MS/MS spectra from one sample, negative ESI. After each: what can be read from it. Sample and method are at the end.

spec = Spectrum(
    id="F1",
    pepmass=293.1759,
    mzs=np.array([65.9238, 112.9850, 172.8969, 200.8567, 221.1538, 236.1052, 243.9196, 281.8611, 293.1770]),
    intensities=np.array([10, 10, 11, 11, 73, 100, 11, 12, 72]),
    annotation=["", "", "", "", "C14H21O2-", "C13H16O4-•", "", "", "C17H25O4- (precursor)"]
)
Tentative composition C17H25O4-. (p = 0.79). Elutes at 8.2 min. Collision energy 21.5.

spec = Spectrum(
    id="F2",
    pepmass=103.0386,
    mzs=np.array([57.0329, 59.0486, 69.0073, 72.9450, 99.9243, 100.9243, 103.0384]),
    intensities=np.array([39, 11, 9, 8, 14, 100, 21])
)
Losses from the precursor: CH2O2 to 57.0329. The spectrum may be mixed. Elutes at 7.0 min. Collision energy 21.5.

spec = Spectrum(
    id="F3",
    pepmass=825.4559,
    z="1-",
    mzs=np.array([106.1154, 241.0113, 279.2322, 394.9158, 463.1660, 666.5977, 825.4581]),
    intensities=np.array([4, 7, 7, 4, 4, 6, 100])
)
Probably PI 34:6, C43H71O13P, as [M-H]-. Elutes at 7.8 min. Collision energy 21.5.

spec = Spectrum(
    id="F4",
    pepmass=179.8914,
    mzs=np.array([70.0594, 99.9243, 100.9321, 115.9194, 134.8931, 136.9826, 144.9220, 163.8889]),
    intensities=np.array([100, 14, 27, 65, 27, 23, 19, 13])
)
Reads as inorganic or metal-containing ion. (p = 0.80). Elutes at 7.9 min. Collision energy 21.5.

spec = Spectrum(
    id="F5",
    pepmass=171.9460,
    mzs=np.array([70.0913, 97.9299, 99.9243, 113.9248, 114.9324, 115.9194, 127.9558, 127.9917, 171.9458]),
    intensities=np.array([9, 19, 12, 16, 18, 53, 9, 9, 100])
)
Reads as inorganic or metal-containing ion. (p = 0.80). Elutes at 6.7 min. Collision energy 21.5.

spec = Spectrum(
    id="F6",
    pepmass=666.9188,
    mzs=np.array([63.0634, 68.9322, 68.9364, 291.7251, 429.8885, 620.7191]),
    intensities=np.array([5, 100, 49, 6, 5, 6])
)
Reads as inorganic or metal-containing ion. (p = 0.65). Elutes at 6.4 min. Collision energy 21.5.

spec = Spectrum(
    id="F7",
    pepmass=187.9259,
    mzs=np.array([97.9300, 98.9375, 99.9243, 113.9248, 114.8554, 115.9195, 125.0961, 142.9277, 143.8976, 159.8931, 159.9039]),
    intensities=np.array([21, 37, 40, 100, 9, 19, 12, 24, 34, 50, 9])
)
Reads as inorganic or metal-containing ion. (p = 0.80). Elutes at 7.6 min. Collision energy 21.5.

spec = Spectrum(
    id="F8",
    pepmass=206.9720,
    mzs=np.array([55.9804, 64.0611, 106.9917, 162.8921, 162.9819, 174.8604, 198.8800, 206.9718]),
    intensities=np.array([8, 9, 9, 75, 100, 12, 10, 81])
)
Reads as inorganic or metal-containing ion. (p = 0.80). Elutes at 6.9 min. Collision energy 21.5.

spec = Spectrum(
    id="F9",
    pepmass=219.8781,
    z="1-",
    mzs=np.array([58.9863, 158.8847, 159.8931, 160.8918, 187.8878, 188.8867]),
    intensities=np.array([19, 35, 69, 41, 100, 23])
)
Reads as inorganic or metal-containing ion. (p = 0.80). Elutes at 6.6 min. Collision energy 21.5.

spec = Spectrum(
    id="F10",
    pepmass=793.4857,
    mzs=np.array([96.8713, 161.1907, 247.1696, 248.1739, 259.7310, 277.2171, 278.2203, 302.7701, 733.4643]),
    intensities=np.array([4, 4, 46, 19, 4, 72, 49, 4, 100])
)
The ion is C43H71NO10P-. The selected precursor is its M+1 isotope peak. Elutes at 7.7 min. Collision energy 21.5.

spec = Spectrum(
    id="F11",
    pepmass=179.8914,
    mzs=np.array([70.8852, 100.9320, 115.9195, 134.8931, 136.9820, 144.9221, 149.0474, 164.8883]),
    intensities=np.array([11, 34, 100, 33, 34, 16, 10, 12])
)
Reads as inorganic or metal-containing ion. (p = 0.80). Elutes at 6.5 min. Collision energy 21.5.

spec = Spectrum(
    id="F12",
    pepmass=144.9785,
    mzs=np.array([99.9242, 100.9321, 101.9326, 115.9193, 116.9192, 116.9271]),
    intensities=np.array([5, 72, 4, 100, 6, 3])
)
Reads as inorganic or metal-containing ion. (p = 0.80) The spectrum may be mixed. Elutes at 6.6 min. Collision energy 21.5.

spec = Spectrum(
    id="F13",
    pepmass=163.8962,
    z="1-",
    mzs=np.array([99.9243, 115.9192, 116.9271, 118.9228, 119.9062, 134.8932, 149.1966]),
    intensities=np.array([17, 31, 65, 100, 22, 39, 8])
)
Reads as inorganic or metal-containing ion. (p = 0.80). Elutes at 6.5 min. Collision energy 21.5.

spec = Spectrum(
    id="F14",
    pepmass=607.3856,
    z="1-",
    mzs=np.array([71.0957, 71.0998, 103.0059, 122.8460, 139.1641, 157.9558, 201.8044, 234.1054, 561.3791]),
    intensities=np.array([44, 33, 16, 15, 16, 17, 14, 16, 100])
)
Tentative composition C34H55O9-. This ion alone may not settle the call. Elutes at 7.2 min. Collision energy 21.5.

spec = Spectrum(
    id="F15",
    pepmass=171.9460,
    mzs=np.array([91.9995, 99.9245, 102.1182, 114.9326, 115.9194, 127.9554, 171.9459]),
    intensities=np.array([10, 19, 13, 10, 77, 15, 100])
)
Reads as inorganic or metal-containing ion. (p = 0.80). Elutes at 7.7 min. Collision energy 21.5.

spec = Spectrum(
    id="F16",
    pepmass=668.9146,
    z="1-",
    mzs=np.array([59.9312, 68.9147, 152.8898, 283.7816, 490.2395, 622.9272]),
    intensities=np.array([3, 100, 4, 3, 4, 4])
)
Reads as inorganic or metal-containing ion. (p = 0.65). Elutes at 6.4 min. Collision energy 21.5.

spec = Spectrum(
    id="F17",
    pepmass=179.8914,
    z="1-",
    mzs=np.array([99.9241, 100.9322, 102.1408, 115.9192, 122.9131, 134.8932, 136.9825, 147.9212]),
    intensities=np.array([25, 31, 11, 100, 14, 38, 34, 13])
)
Reads as inorganic or metal-containing ion. (p = 0.80). Elutes at 7.0 min. Collision energy 21.5.

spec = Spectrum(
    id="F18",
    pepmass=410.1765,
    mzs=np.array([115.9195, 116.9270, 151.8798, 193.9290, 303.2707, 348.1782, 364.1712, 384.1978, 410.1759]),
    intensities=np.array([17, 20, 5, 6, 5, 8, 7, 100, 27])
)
Probably not a sample metabolite as such: iron adduct ion, FeC17H37NO4Cl-. A better scan would help confirm this. (p = 0.69). Elutes at 6.3 min. Collision energy 21.5.

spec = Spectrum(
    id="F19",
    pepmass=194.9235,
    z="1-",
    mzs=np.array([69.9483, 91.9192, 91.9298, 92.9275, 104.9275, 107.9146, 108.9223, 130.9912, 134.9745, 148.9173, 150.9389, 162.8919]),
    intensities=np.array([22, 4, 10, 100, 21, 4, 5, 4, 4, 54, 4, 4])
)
Reads as inorganic or metal-containing ion. (p = 0.80). Elutes at 7.5 min. Collision energy 21.5.

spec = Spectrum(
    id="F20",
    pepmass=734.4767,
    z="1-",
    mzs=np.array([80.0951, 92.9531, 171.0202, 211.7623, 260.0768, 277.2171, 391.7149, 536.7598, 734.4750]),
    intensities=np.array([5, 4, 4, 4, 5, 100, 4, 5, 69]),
    annotation=["", "", "", "", "", "C18H29O2-", "", "", "C41H69NO8P- (precursor)"]
)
Probably PE 36:6, C41H70NO8P, as [M-H]-. (p = 0.80). Elutes at 7.8 min. Collision energy 21.5.

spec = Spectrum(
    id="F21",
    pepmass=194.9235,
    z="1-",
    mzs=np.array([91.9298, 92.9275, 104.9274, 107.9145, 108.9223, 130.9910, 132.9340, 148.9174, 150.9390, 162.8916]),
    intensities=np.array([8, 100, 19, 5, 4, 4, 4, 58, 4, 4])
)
Reads as inorganic or metal-containing ion. (p = 0.80). Elutes at 8.0 min. Collision energy 21.5.

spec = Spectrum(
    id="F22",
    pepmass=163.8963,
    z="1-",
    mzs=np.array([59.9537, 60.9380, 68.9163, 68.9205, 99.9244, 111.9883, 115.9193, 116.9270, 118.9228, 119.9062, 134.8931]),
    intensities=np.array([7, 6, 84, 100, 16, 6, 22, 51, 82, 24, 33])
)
Reads as inorganic or metal-containing ion. (p = 0.65). Elutes at 7.5 min. Collision energy 21.5.

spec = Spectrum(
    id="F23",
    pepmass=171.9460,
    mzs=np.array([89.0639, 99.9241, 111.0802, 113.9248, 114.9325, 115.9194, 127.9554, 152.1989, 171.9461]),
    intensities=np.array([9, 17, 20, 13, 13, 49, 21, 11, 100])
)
Reads as inorganic or metal-containing ion. (p = 0.80). Elutes at 7.4 min. Collision energy 21.5.

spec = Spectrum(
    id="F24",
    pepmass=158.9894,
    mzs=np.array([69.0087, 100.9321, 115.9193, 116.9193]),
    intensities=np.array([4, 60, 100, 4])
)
Reads as inorganic or metal-containing ion. (p = 0.80) The spectrum may be mixed. Elutes at 8.3 min. Collision energy 21.5.

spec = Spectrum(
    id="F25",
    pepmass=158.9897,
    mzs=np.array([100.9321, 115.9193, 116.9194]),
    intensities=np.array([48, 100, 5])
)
Reads as inorganic or metal-containing ion. (p = 0.80) The spectrum may be mixed. Elutes at 6.9 min. Collision energy 21.5.

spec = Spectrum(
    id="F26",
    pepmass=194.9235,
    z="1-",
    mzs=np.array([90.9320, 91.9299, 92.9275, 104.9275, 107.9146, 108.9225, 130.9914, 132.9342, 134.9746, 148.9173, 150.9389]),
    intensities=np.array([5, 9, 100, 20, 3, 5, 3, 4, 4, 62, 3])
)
Reads as inorganic or metal-containing ion. (p = 0.80). Elutes at 6.4 min. Collision energy 21.5.

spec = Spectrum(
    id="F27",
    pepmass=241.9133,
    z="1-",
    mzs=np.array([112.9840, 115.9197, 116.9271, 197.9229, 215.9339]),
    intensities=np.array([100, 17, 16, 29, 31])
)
Reads as inorganic or metal-containing ion. (p = 0.80). Elutes at 7.4 min. Collision energy 21.5.

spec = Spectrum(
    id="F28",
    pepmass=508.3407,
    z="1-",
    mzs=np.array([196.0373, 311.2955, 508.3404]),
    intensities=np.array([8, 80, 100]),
    annotation=["C5H11NO5P-", "C20H39O2-", "C25H51NO7P- (precursor)"]
)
Probably LPE 20:0, C25H52NO7P, as [M-H]-. (p = 0.73). Elutes at 6.6 min. Collision energy 21.5.

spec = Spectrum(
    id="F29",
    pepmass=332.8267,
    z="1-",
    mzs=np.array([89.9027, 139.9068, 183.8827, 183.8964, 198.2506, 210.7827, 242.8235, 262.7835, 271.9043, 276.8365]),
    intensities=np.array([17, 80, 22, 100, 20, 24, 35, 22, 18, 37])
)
Reads as inorganic or metal-containing ion. (p = 0.80). Elutes at 7.7 min. Collision energy 21.5.

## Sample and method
Organism or sample type: Solanum lycopersicum
Instrument: Thermo Q Exactive Plus Orbitrap
Treatment: hypoxia (48 h waterlogging)
Method: C30 reversed phase, negative mode
Strain: Moneymaker
Material: roots
Extract: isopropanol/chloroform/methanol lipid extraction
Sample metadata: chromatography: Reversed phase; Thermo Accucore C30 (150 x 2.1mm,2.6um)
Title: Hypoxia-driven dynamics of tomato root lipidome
